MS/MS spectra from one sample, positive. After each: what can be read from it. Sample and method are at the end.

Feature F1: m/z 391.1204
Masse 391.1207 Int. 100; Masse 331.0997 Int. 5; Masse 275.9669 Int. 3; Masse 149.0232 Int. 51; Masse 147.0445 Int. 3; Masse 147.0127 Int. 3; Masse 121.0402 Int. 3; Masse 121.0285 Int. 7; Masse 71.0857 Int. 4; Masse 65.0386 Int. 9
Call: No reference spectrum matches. Formula: undetermined. Mass differences fit C2H4O2 to 331.0997. By mass alone: 71.0857 C5H11+, 65.0386 C5H5+. RT = 3.5 min CE 60.

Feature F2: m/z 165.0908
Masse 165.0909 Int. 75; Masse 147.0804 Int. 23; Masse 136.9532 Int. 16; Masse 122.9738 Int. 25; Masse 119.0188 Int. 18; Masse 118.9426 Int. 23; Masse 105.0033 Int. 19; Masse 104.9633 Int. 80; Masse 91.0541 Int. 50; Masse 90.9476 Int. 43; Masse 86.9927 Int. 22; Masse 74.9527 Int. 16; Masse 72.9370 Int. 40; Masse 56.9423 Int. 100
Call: Assigned ions: 147.0804 C10H11O+, 91.0541 C7H7+. Ion formula probably C10H13O2+. Some main peaks are unassigned, so the spectrum may be mixed. The spectrum may be mixed. RT = 3.7 min CE 60.

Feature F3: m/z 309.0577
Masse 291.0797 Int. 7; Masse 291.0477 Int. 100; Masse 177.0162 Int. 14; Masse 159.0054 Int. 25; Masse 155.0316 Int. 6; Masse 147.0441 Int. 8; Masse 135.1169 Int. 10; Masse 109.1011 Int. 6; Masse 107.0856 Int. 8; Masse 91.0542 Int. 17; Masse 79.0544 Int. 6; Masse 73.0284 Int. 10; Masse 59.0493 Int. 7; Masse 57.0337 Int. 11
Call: Assigned ions: 291.0477 C12H12NaO7+, 177.0162 C7H6NaO4+, 159.0054 C7H4NaO3+, 91.0542 C7H7+. [M+Na]+ of C12H14O8; a weak lead is 2,3-dihydroxybenzoic acid, O=C(O)c1cccc(OC2OCC(O)C(O)C2O)c1O or something close to it. RT = 3.9 min CE 60.
Candidates for C12H14O8 [M+Na]+, with the chance of each: 2,3-dihydroxybenzoic acid, O=C(O)c1cccc(OC2OCC(O)C(O)C2O)c1O 0.08 | O=C(O)c1c(O)cccc1OC1OCC(O)C(O)C1O (in silico) 0.05 | O=C(O)c1ccc(OC2OCC(O)C(O)C2O)cc1O (in silico) 0.04 | something else 0.83

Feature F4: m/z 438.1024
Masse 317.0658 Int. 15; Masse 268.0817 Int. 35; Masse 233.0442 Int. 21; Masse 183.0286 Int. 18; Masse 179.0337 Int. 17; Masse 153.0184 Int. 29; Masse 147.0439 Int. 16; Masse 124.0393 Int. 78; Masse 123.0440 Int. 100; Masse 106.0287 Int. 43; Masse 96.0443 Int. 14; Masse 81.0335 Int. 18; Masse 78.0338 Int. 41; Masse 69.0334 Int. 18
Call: Ion formula C19H20NO11+; adduct and structure open. This scan alone may not settle the call. RT = 4.0 min CE 60.

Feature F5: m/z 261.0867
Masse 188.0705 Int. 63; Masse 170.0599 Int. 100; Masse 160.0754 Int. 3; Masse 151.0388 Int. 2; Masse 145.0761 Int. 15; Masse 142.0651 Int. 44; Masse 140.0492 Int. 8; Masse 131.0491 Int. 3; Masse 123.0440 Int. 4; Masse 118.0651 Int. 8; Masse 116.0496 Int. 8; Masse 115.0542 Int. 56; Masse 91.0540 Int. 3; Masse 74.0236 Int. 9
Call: [M+H]+ of C13H12N2O4; best candidate, uncertain: O=C(O)C1Cc2c([nH]c3ccccc23)C(C(=O)O)N1. RT = 4.1 min CE 60.
Candidates for C13H12N2O4 [M+H]+, with the chance of each: O=C(O)C1Cc2c([nH]c3ccccc23)C(C(=O)O)N1 0.57 | something else 0.43

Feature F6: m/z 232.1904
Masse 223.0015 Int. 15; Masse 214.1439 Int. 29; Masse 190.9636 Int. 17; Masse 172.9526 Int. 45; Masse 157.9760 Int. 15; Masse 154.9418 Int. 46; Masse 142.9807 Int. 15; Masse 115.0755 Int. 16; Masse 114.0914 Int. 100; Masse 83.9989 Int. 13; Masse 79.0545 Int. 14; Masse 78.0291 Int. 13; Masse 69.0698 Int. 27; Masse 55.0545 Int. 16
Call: Main product ions: 114.0914 C6H12NO+, 69.0698 C5H9+. Ion formula probably C12H26NO3+. Some main peaks are unassigned, so the spectrum may be mixed. RT = 4.1 min CE 60.

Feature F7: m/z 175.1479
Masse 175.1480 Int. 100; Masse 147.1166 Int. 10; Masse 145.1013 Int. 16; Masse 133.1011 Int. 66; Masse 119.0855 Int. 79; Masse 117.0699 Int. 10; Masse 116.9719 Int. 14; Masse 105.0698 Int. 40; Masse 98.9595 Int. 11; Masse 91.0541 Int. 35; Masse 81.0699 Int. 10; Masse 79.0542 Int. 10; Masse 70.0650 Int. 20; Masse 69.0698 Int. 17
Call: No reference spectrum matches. Formula: undetermined. Mass differences fit C2H4 to 147.1166, C3H6 to 133.1011, C4H8 to 119.0855. By mass alone: 133.1011 C10H13+, 119.0855 C9H11+, 105.0698 C8H9+. RT = 4.4 min CE 60.

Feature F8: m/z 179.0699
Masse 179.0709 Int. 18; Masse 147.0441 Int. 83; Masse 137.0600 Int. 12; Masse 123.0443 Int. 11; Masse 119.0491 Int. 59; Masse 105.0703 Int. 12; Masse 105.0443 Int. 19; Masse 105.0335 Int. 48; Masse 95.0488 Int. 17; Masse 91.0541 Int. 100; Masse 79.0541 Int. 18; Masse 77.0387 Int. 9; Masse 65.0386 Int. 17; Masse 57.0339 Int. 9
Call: Peaks explained: 147.0441 C9H7O2+, 91.0541 C7H7+. [M+H]+ of C10H10O3; a weak lead is Methyl 4-hydroxycinnamate, COC(=O)C=Cc1ccc(O)cc1 or something close to it. RT = 4.4 min CE 60.
Candidates for C10H10O3 [M+H]+, with the chance of each: Methyl 4-hydroxycinnamate, COC(=O)C=Cc1ccc(O)cc1 0.32 | something else 0.68

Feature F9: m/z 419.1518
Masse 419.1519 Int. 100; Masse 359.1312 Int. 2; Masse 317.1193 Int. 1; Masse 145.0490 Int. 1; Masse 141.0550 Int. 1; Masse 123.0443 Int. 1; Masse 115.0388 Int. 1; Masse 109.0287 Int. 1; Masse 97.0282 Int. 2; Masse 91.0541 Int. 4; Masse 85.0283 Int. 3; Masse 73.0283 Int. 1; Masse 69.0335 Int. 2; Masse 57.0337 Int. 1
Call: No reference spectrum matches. Formula: undetermined. Mass differences fit C2H4O2 to 359.1312. By mass alone: 91.0541 C7H7+, 85.0283 C4H5O2+, 69.0335 C4H5O+. Commonly read as 91.0541 (benzyl or tropylium), though other structures fit. RT = 4.5 min CE 60.

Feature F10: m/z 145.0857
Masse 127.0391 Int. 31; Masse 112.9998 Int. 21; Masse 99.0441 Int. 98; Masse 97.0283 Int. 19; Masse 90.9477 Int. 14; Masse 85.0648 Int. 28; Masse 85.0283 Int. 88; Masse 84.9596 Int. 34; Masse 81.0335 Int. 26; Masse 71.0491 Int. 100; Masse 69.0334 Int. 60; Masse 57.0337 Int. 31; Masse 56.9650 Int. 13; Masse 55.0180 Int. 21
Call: Fragments: 99.0441 C5H7O2+, 85.0283 C4H5O2+, 71.0491 C4H7O+. Likely formula C7H12O3 ([M+H]+, ion C7H13O3+). The spectrum may be mixed. RT = 4.6 min CE 60.

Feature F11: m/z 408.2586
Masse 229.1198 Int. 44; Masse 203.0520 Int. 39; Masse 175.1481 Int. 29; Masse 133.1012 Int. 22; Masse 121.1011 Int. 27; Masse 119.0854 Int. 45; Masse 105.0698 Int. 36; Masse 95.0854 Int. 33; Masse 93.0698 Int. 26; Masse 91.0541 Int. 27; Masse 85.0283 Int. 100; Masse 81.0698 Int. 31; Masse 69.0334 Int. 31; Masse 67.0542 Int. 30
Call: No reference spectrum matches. Formula: undetermined. By mass alone: 119.0854 C9H11+, 105.0698 C8H9+, 85.0283 C4H5O2+. RT = 4.8 min CE 60.

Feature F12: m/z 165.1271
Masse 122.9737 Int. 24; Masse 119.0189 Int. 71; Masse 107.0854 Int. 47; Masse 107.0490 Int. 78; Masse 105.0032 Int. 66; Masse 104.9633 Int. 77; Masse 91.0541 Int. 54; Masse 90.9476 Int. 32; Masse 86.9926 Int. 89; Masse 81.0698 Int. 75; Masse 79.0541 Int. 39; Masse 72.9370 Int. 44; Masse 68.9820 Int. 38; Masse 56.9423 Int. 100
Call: Ion formula C11H17O+; adduct and structure open. This scan alone may not settle the call. Some main peaks are unassigned, so the spectrum may be mixed. The spectrum may be mixed. RT = 5.1 min CE 60.

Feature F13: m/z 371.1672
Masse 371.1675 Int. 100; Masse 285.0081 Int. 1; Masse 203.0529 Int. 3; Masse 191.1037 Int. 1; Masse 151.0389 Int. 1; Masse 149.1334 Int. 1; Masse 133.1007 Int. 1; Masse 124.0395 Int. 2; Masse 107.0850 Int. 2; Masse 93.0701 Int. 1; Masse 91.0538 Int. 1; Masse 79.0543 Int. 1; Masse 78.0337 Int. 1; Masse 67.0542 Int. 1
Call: Ion formula probably C16H28NaO8+. RT = 5.3 min CE 60.

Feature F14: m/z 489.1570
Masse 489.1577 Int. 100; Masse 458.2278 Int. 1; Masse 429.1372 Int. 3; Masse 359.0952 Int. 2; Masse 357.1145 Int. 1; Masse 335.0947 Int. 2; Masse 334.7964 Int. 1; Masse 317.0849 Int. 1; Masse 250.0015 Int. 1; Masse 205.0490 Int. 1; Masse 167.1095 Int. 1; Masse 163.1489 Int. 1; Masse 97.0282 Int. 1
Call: Ion formula probably C19H30NaO13+. RT = 5.3 min CE 60.

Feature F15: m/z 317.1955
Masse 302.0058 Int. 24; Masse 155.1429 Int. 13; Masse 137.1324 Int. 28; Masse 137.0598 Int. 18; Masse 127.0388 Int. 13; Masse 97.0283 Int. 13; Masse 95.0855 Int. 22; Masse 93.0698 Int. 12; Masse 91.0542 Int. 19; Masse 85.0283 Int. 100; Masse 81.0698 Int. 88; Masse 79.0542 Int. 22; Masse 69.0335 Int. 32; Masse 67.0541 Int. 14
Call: Likely formula C16H28O6 ([M+H]+, ion C16H29O6+). RT = 5.3 min CE 60.

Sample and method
Organism: Quercus ilex
Acquired on: Thermo Q Exactive Orbitrap
Treatment: control (watered, not inoculated)
Material: leaf
Method: positive mode
Time: day 12
Sample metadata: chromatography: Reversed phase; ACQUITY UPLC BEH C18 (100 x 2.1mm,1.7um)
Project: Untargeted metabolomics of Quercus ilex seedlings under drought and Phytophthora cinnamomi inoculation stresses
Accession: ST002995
